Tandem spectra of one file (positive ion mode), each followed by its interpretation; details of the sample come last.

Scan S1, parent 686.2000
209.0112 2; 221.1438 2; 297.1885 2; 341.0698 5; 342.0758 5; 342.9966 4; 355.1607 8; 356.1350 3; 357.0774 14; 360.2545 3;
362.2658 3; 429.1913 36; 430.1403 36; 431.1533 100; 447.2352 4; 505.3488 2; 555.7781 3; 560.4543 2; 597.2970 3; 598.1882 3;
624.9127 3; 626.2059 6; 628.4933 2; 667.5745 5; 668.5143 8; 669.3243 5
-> Reads as siloxane background ion. A better scan would help confirm this. Confidence 0.93. tR 44 s.

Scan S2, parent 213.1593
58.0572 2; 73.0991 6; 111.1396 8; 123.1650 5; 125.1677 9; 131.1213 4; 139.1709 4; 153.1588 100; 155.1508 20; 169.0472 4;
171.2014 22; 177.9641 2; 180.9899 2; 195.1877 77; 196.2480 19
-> Composition C11H21N2O2+; not identified further. A better scan would help confirm this. Some main peaks are unassigned, so the spectrum may be mixed. tR 39 s.

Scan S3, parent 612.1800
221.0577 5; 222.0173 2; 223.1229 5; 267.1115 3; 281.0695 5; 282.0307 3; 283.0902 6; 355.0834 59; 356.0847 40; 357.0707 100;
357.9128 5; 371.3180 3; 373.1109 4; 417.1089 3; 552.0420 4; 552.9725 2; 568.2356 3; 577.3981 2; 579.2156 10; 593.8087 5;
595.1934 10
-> Reads as siloxane background ion. A better scan would help confirm this. Confidence 0.93. tR 8 s.

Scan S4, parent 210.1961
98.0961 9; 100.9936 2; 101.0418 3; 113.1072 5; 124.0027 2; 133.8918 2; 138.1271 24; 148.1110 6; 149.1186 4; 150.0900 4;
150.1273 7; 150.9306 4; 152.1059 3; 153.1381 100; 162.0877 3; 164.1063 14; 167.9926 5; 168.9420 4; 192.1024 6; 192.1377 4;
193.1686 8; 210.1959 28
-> Ion C12H24N3+, likely [M+H]+ of C12H23N3; structure open. Confidence 0.83. tR 68 s.
Peak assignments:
- 210.1959 C12H24N3+ (precursor)
- 193.1686 C12H21N2+ (NH3 lost)
- 153.1381 C9H17N2+ (C3H7N lost)
- 150.1273 C10H16N+ (C2H8N2 lost)
- 138.1271 C9H16N+ (C3H8N2 lost)
- 113.1072 C6H13N2+ (C6H11N lost)
- 98.0961 C6H12N+

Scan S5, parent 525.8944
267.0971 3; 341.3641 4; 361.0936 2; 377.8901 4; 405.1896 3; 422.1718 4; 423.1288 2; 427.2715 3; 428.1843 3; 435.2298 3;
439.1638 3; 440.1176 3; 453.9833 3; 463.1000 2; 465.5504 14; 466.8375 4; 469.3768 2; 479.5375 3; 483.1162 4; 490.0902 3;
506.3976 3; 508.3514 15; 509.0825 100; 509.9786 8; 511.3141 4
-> Reads as inorganic or metal-containing ion. A better scan would help confirm this. Confidence 0.65. tR 14 s.

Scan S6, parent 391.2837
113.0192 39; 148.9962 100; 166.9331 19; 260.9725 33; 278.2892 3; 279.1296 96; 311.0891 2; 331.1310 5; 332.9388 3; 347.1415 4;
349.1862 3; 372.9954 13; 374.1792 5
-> Tentative composition C24H39O4+. A better scan would help confirm this. Some main peaks are unassigned, so the spectrum may be mixed. tR 70 s.

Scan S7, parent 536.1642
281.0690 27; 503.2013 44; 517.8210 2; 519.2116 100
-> Reads as siloxane background ion. A better scan would help confirm this. Confidence 0.93. tR 66 s.

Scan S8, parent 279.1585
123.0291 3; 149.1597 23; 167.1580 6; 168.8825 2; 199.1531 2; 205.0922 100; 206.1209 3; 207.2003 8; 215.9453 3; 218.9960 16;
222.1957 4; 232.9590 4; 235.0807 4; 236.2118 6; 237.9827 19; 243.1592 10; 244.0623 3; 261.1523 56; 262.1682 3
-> Composition C16H23O4+; not identified further. A better scan would help confirm this. Some main peaks are unassigned, so the spectrum may be mixed. tR 85 s.

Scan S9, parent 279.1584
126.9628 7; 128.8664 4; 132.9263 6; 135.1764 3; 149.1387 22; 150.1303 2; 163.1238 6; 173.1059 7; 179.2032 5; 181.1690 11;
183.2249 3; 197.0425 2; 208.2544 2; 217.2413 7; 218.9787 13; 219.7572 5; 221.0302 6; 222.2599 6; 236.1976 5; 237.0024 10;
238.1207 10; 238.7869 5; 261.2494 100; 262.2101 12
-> Composition C16H23O4+; not identified further. A better scan would help confirm this. Some main peaks are unassigned, so the spectrum may be mixed. tR 22 s.

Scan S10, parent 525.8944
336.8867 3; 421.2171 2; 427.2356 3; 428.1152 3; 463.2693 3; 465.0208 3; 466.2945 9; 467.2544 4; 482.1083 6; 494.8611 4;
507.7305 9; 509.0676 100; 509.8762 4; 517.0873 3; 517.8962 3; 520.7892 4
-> Reads as inorganic or metal-containing ion. A better scan would help confirm this. Confidence 0.78. tR 79 s.

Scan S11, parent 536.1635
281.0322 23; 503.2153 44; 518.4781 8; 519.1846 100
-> Tentative composition C26H26F4N3O3S+. A better scan would help confirm this. Some main peaks are unassigned, so the spectrum may be mixed. tR 3 s.

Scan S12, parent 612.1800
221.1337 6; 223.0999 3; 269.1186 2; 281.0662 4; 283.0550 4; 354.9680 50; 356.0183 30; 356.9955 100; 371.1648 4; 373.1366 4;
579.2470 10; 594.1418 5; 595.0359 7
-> Reads as siloxane background ion. A better scan would help confirm this. Confidence 0.93. tR 72 s.

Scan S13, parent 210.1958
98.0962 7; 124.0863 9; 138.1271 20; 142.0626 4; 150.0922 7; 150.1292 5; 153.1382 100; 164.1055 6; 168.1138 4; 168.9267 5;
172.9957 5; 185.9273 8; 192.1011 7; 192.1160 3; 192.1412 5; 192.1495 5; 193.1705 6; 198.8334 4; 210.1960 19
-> Ion C12H24N3+, likely [M+H]+ of C12H23N3; structure open. A better scan would help confirm this. Confidence 0.74. tR 5 s.
Peak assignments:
- 210.1960 C12H24N3+ (precursor)
- 193.1705 C12H21N2+ (NH3 lost)
- 153.1382 C9H17N2+ (C3H7N lost)
- 138.1271 C9H16N+ (C3H8N2 lost)
- 124.0863 C6H10N3+ (C6H14 lost)
- 98.0962 C6H12N+

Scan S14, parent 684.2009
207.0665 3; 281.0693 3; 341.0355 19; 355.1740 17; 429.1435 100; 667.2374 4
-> Reads as siloxane background ion. A better scan would help confirm this. Confidence 0.93. tR 73 s.

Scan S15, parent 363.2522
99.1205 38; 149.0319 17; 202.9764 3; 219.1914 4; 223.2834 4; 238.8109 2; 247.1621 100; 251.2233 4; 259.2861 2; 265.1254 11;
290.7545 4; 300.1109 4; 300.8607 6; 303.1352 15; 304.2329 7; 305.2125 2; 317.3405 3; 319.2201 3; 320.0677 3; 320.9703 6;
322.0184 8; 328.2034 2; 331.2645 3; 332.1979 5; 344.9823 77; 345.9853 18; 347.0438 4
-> Tentative composition C22H35O4+. Some main peaks are unassigned, so the spectrum may be mixed. tR 34 s.

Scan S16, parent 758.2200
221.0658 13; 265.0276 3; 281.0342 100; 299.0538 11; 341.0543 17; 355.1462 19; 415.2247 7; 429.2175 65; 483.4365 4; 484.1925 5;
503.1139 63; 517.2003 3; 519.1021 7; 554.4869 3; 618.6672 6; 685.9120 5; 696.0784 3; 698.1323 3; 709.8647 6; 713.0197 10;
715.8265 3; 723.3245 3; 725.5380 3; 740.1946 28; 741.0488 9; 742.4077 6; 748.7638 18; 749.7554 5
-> Reads as siloxane background ion. A better scan would help confirm this. Confidence 0.93. tR 42 s.

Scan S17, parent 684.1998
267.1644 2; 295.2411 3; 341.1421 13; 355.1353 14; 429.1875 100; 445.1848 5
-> Reads as siloxane background ion. A better scan would help confirm this. Confidence 0.93. tR 9 s.

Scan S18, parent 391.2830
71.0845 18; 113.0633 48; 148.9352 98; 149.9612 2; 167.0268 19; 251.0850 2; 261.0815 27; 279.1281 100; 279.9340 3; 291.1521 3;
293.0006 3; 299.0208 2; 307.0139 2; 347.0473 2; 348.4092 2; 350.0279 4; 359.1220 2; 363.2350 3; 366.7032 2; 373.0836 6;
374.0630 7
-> Tentative composition C24H39O4+. Some main peaks are unassigned, so the spectrum may be mixed. tR 5 s.

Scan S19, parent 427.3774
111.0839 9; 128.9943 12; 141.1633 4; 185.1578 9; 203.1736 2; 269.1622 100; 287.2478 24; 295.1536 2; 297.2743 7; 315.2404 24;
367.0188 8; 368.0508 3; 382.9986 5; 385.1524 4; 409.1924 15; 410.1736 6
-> Tentative composition C26H51O4+. A better scan would help confirm this. Some main peaks are unassigned, so the spectrum may be mixed. tR 46 s.

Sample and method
Source: Homo sapiens
MS platform: LTQ Orbitrap Velos
Preparation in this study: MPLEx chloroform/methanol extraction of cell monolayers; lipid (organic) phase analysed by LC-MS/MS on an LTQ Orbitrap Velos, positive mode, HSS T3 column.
Treatment: mock infection
Material: primary human airway epithelial cells
Time: 48 h
Method: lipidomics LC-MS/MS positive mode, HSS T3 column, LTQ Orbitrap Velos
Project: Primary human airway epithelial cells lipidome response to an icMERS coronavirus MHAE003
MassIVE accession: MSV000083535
